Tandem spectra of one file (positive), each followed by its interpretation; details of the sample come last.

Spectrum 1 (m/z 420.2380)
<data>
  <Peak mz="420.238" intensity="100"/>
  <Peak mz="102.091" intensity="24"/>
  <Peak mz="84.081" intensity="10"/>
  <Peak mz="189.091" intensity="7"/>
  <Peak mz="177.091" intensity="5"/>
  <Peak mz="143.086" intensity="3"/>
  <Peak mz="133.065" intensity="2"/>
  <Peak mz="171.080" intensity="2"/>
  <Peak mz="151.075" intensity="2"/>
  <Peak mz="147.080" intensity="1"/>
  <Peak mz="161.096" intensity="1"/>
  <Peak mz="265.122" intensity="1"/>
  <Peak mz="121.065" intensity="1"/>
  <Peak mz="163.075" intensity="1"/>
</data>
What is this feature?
Low-mass fragments fit 143.086 C11H11+, 84.081 C5H10N+. Possible markers: 84.081 (lysine or pipecolate immonium). Retention time: 3.9 min.

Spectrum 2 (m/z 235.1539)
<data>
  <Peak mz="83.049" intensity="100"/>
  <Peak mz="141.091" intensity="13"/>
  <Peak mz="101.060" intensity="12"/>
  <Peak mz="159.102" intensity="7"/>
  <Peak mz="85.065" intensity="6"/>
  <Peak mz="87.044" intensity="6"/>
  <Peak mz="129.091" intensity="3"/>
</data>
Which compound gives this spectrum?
Low-mass fragments fit 87.044 C4H7O2+. Retention time: 4.0 min.

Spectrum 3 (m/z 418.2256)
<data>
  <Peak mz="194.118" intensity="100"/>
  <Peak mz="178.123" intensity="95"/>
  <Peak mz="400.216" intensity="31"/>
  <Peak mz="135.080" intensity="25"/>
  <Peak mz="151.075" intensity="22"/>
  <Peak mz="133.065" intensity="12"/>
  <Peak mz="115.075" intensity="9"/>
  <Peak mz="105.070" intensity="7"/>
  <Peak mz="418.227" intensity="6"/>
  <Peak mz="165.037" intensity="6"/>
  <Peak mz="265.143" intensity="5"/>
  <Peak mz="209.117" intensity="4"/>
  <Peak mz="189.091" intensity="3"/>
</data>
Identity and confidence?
Low-mass fragments fit 105.070 C8H9+. Retention time: 4.1 min.

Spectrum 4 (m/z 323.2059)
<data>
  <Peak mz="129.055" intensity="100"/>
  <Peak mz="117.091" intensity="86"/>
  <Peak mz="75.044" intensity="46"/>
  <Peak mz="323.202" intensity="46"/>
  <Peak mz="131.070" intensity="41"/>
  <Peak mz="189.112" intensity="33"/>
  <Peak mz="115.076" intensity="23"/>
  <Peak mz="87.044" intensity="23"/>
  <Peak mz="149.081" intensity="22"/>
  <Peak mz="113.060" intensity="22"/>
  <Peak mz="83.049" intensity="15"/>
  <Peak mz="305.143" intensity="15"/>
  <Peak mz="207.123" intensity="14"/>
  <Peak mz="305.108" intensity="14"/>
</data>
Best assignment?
Low-mass fragments fit 87.044 C4H7O2+, 83.049 C5H7O+, 75.044 C3H7O2+. Retention time: 4.3 min.

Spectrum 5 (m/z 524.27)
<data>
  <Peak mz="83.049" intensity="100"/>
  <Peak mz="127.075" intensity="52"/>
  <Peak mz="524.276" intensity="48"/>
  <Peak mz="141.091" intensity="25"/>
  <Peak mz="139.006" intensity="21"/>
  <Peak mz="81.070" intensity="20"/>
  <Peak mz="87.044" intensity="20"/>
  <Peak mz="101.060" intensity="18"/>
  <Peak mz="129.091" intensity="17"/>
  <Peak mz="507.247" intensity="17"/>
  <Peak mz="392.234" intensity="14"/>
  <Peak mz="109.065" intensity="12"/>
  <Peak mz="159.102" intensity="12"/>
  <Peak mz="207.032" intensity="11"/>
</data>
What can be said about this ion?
Low-mass fragments fit 87.044 C4H7O2+, 81.070 C6H9+. Retention time: 4.3 min.

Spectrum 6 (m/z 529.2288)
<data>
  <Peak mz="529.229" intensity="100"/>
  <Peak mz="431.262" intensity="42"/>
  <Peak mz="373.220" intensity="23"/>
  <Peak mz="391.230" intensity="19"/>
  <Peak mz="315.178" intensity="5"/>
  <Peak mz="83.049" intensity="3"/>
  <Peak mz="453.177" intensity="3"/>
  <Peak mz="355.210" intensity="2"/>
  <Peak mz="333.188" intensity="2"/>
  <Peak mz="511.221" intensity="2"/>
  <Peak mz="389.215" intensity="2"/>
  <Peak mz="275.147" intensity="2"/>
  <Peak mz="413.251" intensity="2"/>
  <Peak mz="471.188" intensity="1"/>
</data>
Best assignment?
No confident match or formula. Retention time: 4.4 min.

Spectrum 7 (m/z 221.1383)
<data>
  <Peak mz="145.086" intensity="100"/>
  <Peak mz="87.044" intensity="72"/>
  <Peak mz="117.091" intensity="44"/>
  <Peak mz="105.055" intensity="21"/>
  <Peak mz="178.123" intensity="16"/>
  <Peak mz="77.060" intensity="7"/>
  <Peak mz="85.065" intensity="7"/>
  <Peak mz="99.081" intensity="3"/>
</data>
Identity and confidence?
Low-mass fragments fit 105.055 C4H9O3+, 87.044 C4H7O2+, 85.065 C5H9O+, 77.060 C3H9O2+. Retention time: 4.5 min.

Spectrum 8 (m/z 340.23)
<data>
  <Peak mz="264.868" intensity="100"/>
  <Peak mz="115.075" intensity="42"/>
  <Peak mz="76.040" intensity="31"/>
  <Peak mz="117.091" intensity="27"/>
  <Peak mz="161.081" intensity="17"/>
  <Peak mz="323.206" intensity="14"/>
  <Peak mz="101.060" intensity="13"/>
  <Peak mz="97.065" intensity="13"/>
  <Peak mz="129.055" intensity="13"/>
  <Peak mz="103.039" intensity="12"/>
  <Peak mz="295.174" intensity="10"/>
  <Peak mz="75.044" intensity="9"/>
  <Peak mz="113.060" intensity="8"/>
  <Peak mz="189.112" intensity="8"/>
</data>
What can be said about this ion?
Low-mass fragments fit 103.039 C4H7O3+, 76.040 C2H6NO2+, 75.044 C3H7O2+. Retention time: 4.5 min.

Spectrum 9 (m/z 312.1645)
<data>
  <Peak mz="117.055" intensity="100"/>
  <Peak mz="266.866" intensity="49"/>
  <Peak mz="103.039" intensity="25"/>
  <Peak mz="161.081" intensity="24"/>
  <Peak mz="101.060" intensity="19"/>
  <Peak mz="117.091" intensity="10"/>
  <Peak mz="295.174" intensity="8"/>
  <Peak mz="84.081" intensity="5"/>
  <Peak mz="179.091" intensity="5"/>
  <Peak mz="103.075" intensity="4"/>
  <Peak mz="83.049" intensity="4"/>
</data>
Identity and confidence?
Low-mass fragments fit 117.055 C5H9O3+, 103.039 C4H7O3+, 84.081 C5H10N+. Retention time: 4.5 min.

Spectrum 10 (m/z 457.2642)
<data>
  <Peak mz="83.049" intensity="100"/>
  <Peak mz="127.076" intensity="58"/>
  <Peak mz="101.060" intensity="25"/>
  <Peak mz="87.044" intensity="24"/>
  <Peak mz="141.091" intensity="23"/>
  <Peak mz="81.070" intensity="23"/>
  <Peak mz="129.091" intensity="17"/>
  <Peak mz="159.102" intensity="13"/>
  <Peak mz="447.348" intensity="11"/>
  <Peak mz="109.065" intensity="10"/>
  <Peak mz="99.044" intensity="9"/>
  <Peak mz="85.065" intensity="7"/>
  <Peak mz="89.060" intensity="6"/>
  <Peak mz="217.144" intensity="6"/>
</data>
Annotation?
Low-mass fragments fit 159.102 C8H15O3+, 109.065 C7H9O+, 89.060 C4H9O2+, 87.044 C4H7O2+, 83.049 C5H7O+, 81.070 C6H9+. Retention time: 4.9 min.

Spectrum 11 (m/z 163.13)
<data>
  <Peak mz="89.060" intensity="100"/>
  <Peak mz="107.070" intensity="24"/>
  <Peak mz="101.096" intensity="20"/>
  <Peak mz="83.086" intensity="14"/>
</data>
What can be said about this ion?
Low-mass fragments fit 89.060 C4H9O2+. Possible markers: 89.060 (polyethylene glycol unit). Retention time: 4.9 min.

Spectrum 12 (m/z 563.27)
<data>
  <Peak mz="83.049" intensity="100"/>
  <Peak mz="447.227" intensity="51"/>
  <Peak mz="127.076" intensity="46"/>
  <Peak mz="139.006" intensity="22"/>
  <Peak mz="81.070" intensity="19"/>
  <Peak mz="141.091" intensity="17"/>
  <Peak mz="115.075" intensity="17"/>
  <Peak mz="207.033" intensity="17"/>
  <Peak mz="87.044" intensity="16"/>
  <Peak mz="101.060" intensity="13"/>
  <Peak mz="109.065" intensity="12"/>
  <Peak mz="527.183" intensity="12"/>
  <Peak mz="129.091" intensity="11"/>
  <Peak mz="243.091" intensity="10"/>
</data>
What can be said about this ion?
Low-mass fragments fit 87.044 C4H7O2+, 83.049 C5H7O+, 81.070 C6H9+. Retention time: 5.0 min.

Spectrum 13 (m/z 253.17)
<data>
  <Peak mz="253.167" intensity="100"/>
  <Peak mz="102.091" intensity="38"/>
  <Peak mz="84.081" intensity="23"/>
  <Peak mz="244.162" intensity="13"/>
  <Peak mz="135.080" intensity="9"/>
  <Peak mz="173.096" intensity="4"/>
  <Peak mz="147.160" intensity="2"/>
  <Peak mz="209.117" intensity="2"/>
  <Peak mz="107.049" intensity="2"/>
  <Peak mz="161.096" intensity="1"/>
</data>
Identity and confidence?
Low-mass fragments fit 147.160 C6H19N4+. Retention time: 5.0 min.

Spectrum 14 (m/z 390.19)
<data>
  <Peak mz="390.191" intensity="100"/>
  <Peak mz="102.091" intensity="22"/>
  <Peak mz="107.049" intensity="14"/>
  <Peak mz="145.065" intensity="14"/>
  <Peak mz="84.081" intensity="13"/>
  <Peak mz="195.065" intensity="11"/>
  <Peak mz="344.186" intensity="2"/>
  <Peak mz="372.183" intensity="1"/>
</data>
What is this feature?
Low-mass fragments fit 84.081 C5H10N+. Possible markers: 84.081 (lysine or pipecolate immonium). Retention time: 5.1 min.

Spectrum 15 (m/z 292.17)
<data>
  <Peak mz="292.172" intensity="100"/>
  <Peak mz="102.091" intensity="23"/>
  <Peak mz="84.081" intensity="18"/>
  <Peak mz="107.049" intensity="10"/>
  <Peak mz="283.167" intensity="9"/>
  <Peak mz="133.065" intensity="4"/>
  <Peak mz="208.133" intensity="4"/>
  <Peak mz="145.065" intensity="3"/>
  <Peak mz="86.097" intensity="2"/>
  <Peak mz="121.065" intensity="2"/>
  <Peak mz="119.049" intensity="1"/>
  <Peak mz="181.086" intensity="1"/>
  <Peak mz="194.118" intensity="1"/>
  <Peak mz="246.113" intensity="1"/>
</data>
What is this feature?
Low-mass fragments fit 86.097 C5H12N+, 84.081 C5H10N+. Possible markers: 84.081 (lysine or pipecolate immonium). Retention time: 5.1 min.

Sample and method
Source given for the study: environmental samples
Acquired on: Q Exactive
Preparation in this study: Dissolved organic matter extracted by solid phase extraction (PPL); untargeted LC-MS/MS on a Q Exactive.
Setting: coral reef incubation experiment
Material: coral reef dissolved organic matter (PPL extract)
Extract: solid phase extraction PPL
Study: Coral reef DOM - REACTOME Hawaii 2017
Repository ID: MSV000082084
